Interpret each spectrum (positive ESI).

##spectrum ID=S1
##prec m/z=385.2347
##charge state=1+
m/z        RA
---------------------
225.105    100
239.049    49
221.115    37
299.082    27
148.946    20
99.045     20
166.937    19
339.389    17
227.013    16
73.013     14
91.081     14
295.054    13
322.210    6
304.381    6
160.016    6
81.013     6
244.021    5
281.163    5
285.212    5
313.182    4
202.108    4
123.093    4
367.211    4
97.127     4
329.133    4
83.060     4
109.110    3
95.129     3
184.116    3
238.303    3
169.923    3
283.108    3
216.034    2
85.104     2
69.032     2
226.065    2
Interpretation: Tentative composition C22H34NaO4+. Another ion of the same compound would help confirm this. Much of the strong signal is not assigned to this ion. Eluted at 1060 s.

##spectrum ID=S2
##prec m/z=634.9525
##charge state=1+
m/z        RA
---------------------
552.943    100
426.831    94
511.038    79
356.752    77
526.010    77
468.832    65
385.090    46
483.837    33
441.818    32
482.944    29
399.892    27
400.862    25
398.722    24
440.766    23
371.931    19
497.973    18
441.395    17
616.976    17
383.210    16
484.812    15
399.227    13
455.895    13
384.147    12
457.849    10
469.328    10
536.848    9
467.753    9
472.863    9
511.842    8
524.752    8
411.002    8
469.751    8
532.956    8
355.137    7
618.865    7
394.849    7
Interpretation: Likely inorganic or metal-containing ion. Eluted at 1060 s.

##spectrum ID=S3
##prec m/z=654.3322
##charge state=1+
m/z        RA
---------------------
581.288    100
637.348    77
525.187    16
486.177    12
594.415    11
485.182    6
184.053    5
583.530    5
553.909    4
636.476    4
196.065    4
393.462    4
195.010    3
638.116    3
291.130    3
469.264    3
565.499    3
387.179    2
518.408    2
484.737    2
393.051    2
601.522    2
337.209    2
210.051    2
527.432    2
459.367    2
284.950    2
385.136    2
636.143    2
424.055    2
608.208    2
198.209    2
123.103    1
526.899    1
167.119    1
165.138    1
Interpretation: Tentative composition C33H54NO8P2+. A better scan would help confirm this. Eluted at 1061 s.

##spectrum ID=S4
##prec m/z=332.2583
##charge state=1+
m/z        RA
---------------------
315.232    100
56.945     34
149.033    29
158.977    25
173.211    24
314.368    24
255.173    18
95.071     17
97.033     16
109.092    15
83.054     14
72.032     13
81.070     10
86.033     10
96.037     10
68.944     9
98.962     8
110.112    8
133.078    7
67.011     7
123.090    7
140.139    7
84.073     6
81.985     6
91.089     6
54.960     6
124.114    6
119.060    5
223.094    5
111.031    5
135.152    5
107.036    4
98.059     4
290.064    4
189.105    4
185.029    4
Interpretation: Composition C21H34NO2+; not identified further. Much of the strong signal is not assigned to this ion. Eluted at 1061 s.

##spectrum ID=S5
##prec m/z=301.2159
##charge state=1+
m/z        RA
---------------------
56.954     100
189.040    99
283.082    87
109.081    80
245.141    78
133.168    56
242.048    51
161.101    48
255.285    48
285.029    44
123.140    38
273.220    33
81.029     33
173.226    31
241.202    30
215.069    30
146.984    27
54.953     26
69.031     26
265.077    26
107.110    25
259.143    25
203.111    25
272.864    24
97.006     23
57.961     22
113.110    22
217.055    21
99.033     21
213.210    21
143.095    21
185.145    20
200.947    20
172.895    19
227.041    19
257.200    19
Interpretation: Neutral losses: CO to 273.220. Eluted at 1061 s.

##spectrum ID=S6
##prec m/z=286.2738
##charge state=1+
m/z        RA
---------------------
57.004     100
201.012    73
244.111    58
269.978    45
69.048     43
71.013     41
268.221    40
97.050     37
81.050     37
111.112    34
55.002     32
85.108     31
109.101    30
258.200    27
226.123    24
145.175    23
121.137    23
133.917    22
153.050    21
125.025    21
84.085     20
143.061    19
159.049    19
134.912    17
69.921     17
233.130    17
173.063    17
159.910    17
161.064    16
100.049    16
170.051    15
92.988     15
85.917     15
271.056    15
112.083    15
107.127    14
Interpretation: Tentative composition C17H36NO2+. Eluted at 1061 s.

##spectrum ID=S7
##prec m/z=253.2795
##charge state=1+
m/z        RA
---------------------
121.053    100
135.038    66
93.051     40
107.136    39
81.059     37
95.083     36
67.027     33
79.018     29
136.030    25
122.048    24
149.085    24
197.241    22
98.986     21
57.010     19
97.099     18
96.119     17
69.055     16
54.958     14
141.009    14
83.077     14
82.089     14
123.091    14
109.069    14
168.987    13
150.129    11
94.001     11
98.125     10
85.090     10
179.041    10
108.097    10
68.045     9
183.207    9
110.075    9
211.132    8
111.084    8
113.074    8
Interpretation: No annotation. Eluted at 1062 s.

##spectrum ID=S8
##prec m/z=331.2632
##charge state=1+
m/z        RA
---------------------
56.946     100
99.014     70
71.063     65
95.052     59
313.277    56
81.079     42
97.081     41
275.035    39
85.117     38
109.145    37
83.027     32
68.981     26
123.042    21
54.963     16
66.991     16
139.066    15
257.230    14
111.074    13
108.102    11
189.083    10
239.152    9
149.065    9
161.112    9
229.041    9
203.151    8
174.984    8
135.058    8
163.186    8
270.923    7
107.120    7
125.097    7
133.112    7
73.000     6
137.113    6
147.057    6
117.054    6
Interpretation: Tentative composition C22H35O2+. Much of the strong signal is not assigned to this ion. Eluted at 1062 s.

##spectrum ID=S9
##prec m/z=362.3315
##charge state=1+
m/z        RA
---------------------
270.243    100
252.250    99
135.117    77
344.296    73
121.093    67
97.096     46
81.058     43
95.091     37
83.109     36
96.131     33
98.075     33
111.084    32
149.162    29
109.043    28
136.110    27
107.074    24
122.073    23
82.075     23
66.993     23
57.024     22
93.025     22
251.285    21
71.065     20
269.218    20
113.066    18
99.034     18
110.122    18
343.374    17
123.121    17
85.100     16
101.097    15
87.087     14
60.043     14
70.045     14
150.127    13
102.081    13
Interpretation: Not annotated. Eluted at 1063 s.

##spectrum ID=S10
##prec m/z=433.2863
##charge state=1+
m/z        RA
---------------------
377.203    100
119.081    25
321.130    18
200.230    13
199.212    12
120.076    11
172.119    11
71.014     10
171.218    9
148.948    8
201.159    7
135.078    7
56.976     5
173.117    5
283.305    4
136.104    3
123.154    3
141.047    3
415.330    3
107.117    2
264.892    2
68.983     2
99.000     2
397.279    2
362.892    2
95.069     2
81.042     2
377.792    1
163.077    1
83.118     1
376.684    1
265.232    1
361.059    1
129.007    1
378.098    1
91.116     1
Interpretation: No annotation. Eluted at 1063 s.

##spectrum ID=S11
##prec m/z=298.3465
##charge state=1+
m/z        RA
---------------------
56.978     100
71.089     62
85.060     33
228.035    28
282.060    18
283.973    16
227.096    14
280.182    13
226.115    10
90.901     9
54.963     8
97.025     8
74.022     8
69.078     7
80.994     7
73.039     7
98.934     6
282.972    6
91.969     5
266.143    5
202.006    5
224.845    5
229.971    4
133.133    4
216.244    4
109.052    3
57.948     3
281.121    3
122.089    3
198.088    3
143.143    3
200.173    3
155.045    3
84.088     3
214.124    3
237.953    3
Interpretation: Tentative composition C20H44N+. Eluted at 1063 s.

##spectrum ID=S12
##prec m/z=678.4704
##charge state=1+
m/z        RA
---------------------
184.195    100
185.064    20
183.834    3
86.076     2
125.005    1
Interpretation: Tentative composition C35H69NO9P+. Another ion of the same compound would help confirm this. Much of the strong signal is not assigned to this ion. Eluted at 1063 s.

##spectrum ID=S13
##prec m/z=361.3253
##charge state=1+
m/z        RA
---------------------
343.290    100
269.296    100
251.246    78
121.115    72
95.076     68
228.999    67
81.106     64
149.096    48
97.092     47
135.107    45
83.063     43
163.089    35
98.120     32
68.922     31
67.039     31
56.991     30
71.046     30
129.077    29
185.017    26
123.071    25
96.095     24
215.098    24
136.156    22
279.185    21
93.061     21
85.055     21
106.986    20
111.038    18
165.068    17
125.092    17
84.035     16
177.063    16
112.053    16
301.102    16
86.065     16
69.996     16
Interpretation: Not annotated. Eluted at 1063 s.

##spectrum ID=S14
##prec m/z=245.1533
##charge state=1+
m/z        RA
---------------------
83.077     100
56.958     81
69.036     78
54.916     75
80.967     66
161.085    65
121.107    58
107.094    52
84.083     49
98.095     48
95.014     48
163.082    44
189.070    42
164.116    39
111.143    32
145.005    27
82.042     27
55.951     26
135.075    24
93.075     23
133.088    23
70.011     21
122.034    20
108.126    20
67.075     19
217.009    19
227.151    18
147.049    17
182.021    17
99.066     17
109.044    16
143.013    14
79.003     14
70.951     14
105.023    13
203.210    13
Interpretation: Not annotated. Eluted at 1063 s.

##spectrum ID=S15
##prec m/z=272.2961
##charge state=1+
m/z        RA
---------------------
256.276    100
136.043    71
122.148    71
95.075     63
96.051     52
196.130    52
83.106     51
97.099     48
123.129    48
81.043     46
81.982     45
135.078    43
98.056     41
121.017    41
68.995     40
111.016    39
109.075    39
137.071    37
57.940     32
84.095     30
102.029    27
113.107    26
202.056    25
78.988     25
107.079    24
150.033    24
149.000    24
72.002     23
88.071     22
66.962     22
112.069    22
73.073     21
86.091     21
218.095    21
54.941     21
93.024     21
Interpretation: No confident match or formula. Eluted at 1064 s.

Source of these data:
Source: Homo sapiens
Instrument: Orbitrap Eclipse
Preparation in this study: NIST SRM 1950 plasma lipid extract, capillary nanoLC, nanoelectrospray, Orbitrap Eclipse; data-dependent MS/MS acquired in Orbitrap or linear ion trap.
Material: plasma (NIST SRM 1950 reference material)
Method: MS/MS in quadrupole linear ion trap
Dataset: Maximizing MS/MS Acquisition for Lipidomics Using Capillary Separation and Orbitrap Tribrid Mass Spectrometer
